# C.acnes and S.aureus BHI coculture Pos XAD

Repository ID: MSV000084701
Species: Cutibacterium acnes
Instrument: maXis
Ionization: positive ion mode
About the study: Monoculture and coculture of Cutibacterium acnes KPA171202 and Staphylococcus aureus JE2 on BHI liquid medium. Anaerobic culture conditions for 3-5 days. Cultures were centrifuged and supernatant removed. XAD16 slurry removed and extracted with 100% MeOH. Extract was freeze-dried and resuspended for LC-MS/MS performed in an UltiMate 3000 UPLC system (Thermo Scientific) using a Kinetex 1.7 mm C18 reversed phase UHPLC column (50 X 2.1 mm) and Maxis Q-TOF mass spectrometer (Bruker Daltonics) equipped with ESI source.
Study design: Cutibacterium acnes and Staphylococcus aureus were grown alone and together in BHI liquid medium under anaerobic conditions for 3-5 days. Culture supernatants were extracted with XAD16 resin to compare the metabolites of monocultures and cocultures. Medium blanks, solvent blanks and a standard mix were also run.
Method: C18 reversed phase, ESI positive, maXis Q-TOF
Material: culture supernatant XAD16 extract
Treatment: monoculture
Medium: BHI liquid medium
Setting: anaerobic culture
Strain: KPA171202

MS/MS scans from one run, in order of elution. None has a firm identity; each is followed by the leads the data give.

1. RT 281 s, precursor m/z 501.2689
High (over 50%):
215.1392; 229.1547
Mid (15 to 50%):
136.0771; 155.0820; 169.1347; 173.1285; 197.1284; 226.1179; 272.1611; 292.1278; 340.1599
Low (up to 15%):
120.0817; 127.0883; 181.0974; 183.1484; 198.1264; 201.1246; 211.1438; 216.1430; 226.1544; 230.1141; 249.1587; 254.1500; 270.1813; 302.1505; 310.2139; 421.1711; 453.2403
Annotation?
Best ion formula, uncertain: C21H37N6O8+. This spectrum alone may not be enough to confirm it.
Peak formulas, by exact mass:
m/z 120.0817 C8H10N+
m/z 136.0771 C8H10NO+
m/z 155.0820 C7H11N2O2+
m/z 169.1347 C9H17N2O+
m/z 173.1285 C8H17N2O2+
m/z 181.0974 C9H13N2O2+
m/z 183.1484 C10H19N2O+
m/z 197.1284 C10H17N2O2+
m/z 198.1264 C14H16N+
m/z 201.1246 C9H17N2O3+
m/z 211.1438 C11H19N2O2+
m/z 215.1392 C10H19N2O3+
m/z 226.1179 C10H16N3O3+
m/z 226.1544 C11H20N3O2+
m/z 229.1547 C11H21N2O3+
m/z 230.1141 C9H16N3O4+
m/z 254.1500 C12H20N3O3+
m/z 270.1813 C13H24N3O3+
m/z 272.1611 C12H22N3O4+
m/z 310.2139 C16H28N3O3+
m/z 340.1599 C14H22N5O5+

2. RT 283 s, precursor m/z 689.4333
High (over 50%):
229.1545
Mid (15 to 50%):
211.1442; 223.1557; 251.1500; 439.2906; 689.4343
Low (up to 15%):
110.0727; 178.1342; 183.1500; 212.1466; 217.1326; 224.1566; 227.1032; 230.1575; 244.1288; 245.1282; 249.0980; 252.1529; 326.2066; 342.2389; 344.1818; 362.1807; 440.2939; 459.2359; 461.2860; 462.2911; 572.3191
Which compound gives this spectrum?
Tentatively CC(C)CC(NC(=O)C1CCCN1C(=O)C(CC(C)C)NC(=O)C1CCCN1C(=O)C(CC(C)C)NC(=O)C(N)Cc1cnc[nH]1)C(=O)O or a related isomer (C34H56N8O7, [M+H]+).
Peak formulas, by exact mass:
m/z 178.1342 C10H16N3+
m/z 183.1500 C10H19N2O+
m/z 211.1442 C11H19N2O2+
m/z 229.1545 C11H21N2O3+
m/z 245.1282 C14H17N2O2+
m/z 689.4343 precursor
Structure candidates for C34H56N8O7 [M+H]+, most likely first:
CC(C)CC(NC(=O)C1CCCN1C(=O)C(CC(C)C)NC(=O)C1CCCN1C(=O)C(CC(C)C)NC(=O)C(N)Cc1cnc[nH]1)C(=O)O 0.31
CC(C)CC(N)C(=O)NC(Cc1cnc[nH]1)C(=O)NC(CC(C)C)C(=O)N1CCCC1C(=O)NC(CC(C)C)C(=O)N1CCCC1C(=O)O 0.04
something else 0.65

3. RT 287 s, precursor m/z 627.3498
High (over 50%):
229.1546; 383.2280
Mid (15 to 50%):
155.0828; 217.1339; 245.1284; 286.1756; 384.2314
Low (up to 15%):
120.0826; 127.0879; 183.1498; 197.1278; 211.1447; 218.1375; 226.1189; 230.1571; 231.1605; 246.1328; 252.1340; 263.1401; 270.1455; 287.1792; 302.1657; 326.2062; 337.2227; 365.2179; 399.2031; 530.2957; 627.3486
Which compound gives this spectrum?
[M+H]+ of C32H46N6O7; probably Isoleucine, L-prolyl-phenylalanyl-prolylglycyl-prolyl-, CCC(C)C(NC(=O)C1CCCN1C(=O)CNC(=O)C1CCCN1C(=O)C(Cc1ccccc1)NC(=O)C1CCCN1)C(=O)O or a near isomer. Likely class: Polypeptides.
Peak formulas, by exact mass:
m/z 127.0879 C6H11N2O+
m/z 155.0828 C7H11N2O2+
m/z 183.1498 C10H19N2O+
m/z 211.1447 C11H19N2O2+
m/z 217.1339 C13H17N2O+
m/z 229.1546 C11H21N2O3+
m/z 245.1284 C14H17N2O2+
m/z 252.1340 C12H18N3O3+
m/z 270.1455 C12H20N3O4+
m/z 286.1756 C13H24N3O4+
m/z 365.2179 C18H29N4O4+
m/z 399.2031 C21H27N4O4+
m/z 530.2957 C27H40N5O6+ loss of C5H7NO
m/z 627.3486 precursor
Structure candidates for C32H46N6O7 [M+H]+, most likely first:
Isoleucine, L-prolyl-phenylalanyl-prolylglycyl-prolyl-, CCC(C)C(NC(=O)C1CCCN1C(=O)CNC(=O)C1CCCN1C(=O)C(Cc1ccccc1)NC(=O)C1CCCN1)C(=O)O 0.70
CC(C)CC(NC(=O)C1CCCN1C(=O)CNC(=O)C1CCCN1C(=O)C(Cc1ccccc1)NC(=O)C1CCCN1)C(=O)O (in silico) 0.03
something else 0.27

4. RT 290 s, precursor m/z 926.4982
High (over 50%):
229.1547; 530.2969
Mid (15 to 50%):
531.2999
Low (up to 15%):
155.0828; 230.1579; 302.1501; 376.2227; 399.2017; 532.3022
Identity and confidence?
Likely formula C45H67N9O12 ([M+H]+, ion C45H68N9O12+).
Peak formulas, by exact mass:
m/z 155.0828 C7H11N2O2+
m/z 229.1547 C11H21N2O3+

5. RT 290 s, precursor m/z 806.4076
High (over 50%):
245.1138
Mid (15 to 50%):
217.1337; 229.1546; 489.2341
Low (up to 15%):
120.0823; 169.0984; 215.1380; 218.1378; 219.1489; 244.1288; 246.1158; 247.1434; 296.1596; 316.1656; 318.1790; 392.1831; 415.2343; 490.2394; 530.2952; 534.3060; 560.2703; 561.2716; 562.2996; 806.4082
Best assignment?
Tentatively CC(NC(=O)C(NC(=O)C(N)Cc1ccccc1)C(C)C)C(=O)N1CCCC1C(=O)NC(Cc1ccccc1)C(=O)N1CCCC1C(=O)NC(CCC(=O)O)C(=O)O or a related isomer (C41H55N7O10, [M+H]+). Likely class: Carboxylic acids and derivatives.
Peak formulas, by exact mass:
m/z 120.0823 C8H10N+
m/z 169.0984 C8H13N2O2+
m/z 217.1337 C13H17N2O+
m/z 219.1489 C13H19N2O+
m/z 229.1546 C11H21N2O3+
m/z 247.1434 C14H19N2O2+
m/z 316.1656 C17H22N3O3+
m/z 806.4082 precursor
Structure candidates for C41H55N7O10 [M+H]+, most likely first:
CC(NC(=O)C(NC(=O)C(N)Cc1ccccc1)C(C)C)C(=O)N1CCCC1C(=O)NC(Cc1ccccc1)C(=O)N1CCCC1C(=O)NC(CCC(=O)O)C(=O)O 0.60
something else 0.40

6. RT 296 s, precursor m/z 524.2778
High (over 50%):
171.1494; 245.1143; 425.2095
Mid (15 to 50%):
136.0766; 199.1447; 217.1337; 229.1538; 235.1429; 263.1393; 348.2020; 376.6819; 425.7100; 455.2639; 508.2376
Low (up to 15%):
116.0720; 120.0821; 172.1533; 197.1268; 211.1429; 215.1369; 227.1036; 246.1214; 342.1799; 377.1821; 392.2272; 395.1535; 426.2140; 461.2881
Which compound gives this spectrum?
Small ions: 136.0766 C8H10NO+, 120.0821 C8H10N+, 116.0720 C5H10NO2+.

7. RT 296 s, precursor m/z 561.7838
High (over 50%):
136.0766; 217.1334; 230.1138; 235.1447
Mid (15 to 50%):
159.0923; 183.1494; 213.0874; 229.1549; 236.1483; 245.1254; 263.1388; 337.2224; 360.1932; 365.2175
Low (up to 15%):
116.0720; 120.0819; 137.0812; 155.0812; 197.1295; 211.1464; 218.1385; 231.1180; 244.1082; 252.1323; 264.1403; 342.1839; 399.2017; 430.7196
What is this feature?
Small ions: 136.0766 C8H10NO+, 120.0819 C8H10N+, 116.0720 C5H10NO2+.

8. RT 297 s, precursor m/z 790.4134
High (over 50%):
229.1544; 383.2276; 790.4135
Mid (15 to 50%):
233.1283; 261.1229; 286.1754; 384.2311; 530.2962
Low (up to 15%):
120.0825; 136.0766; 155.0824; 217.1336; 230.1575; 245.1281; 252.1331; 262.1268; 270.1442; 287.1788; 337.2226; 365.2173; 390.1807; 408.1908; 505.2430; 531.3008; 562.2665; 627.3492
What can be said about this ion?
[M+H]+ of C41H55N7O9; probably CCC(C)C(NC(=O)C1CCCN1C(=O)CNC(=O)C1CCCN1C(=O)C(Cc1ccccc1)NC(=O)C1CCCN1C(=O)C(N)Cc1ccc(O)cc1)C(=O)O or a near isomer.
Peak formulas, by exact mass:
m/z 136.0766 C8H10NO+
m/z 155.0824 C7H11N2O2+
m/z 217.1336 C13H17N2O+
m/z 229.1544 C11H21N2O3+
m/z 233.1283 C13H17N2O2+
m/z 245.1281 C14H17N2O2+
m/z 261.1229 C14H17N2O3+
m/z 790.4135 precursor
Structure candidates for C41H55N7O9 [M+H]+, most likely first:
CCC(C)C(NC(=O)C1CCCN1C(=O)CNC(=O)C1CCCN1C(=O)C(Cc1ccccc1)NC(=O)C1CCCN1C(=O)C(N)Cc1ccc(O)cc1)C(=O)O 0.72
something else 0.28

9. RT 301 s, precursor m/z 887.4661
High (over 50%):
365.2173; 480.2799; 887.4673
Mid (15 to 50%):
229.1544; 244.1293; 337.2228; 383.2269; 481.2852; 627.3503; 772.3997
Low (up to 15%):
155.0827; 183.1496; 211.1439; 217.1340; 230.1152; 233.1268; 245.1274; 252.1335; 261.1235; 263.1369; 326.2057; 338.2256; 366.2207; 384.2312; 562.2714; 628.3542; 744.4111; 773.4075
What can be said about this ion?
Likely formula C46H62N8O10 ([M+H]+, ion C46H63N8O10+).
Peak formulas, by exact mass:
m/z 155.0827 C7H11N2O2+
m/z 183.1496 C10H19N2O+
m/z 211.1439 C11H19N2O2+
m/z 217.1340 C13H17N2O+
m/z 229.1544 C11H21N2O3+
m/z 252.1335 C12H18N3O3+
m/z 261.1235 C14H17N2O3+
m/z 772.3997 C41H54N7O8+
m/z 887.4673 precursor
Structure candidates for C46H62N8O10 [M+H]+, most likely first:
CCC(C)C(NC(=O)C1CCCN1C(=O)CNC(=O)C1CCCN1C(=O)C(Cc1ccccc1)NC(=O)C1CCCN1C(=O)C(N)Cc1ccc(O)cc1)C(=O)N1CCCC1C(=O)O 0.30
CC(C)CC(NC(=O)C1CCCN1C(=O)CNC(=O)C1CCCN1C(=O)C(Cc1ccccc1)NC(=O)C1CCCN1C(=O)C(N)Cc1ccc(O)cc1)C(=O)N1CCCC1C(=O)O (in silico) 0.03
something else 0.67

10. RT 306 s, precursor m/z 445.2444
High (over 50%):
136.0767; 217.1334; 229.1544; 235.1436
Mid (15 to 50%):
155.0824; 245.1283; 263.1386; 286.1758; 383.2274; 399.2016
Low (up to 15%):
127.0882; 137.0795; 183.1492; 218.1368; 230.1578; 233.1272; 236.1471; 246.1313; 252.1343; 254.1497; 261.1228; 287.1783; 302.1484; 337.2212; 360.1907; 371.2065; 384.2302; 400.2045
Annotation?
Formula candidates: C23H33N4O5+ 0.13. Precursor loses C2H6O to 399.2016. Small ions: 136.0767 C8H10NO+.

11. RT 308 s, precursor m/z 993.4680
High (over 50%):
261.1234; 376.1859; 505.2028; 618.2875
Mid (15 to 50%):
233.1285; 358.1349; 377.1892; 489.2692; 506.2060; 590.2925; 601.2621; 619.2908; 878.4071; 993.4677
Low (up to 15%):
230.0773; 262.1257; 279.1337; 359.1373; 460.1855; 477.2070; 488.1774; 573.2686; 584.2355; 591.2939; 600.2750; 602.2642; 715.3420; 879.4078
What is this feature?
Likely formula C47H64N10O14 ([M+H]+, ion C47H65N10O14+).
Peak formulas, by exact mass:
m/z 233.1285 C13H17N2O2+
m/z 261.1234 C14H17N2O3+
m/z 993.4677 precursor

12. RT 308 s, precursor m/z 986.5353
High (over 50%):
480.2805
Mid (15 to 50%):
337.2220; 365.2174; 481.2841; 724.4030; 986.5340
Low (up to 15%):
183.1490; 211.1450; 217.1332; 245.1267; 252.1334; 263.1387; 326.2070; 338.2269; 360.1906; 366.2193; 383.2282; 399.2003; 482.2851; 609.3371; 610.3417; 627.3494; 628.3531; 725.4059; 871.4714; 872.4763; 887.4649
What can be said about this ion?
Tentatively CCC(C)C(NC(=O)C1CCCN1C(=O)CNC(=O)C1CCCN1C(=O)C(Cc1ccccc1)NC(=O)C1CCCN1C(=O)C(Cc1ccc(O)cc1)NC(=O)C(N)C(C)C)C(=O)N1CCCC1C(=O)O or a related isomer (C51H71N9O11, [M+H]+). Likely class: Carboxylic acids and derivatives.
Peak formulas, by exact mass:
m/z 211.1450 C11H19N2O2+
m/z 217.1332 C13H17N2O+
m/z 986.5340 precursor
Structure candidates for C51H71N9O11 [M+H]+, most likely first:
CCC(C)C(NC(=O)C1CCCN1C(=O)CNC(=O)C1CCCN1C(=O)C(Cc1ccccc1)NC(=O)C1CCCN1C(=O)C(Cc1ccc(O)cc1)NC(=O)C(N)C(C)C)C(=O)N1CCCC1C(=O)O 0.53
CC(C)CC(NC(=O)C1CCCN1C(=O)CNC(=O)C1CCCN1C(=O)C(Cc1ccccc1)NC(=O)C1CCCN1C(=O)C(Cc1ccc(O)cc1)NC(=O)C(N)C(C)C)C(=O)N1CCCC1C(=O)O (in silico) 0.03
something else 0.44

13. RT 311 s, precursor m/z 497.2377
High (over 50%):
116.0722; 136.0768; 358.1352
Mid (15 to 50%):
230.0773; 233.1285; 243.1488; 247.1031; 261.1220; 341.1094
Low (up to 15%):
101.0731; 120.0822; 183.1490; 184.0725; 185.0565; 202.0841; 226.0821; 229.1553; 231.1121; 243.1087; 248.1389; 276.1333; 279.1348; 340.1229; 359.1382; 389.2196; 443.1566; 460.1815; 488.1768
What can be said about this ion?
Small ions: 136.0768 C8H10NO+, 120.0822 C8H10N+.

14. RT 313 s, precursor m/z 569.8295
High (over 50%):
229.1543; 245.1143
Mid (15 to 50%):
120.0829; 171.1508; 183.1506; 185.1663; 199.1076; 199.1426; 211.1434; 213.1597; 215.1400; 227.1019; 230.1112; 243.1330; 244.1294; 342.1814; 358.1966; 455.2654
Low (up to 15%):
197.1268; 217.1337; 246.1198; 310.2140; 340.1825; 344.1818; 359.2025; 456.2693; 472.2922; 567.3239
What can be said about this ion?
Small ions: 171.1508 C9H19N2O+.

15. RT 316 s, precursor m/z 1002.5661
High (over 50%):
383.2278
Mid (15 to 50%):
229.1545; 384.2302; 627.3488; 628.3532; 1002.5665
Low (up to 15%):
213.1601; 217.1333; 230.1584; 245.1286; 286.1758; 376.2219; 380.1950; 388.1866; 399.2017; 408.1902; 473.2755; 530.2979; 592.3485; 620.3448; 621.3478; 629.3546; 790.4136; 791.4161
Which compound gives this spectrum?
Likely formula C52H75N9O11 ([M+H]+, ion C52H76N9O11+).
Peak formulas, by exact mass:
m/z 213.1601 C11H21N2O2+
m/z 217.1333 C13H17N2O+
m/z 229.1545 C11H21N2O3+
m/z 245.1286 C14H17N2O2+
m/z 1002.5665 precursor
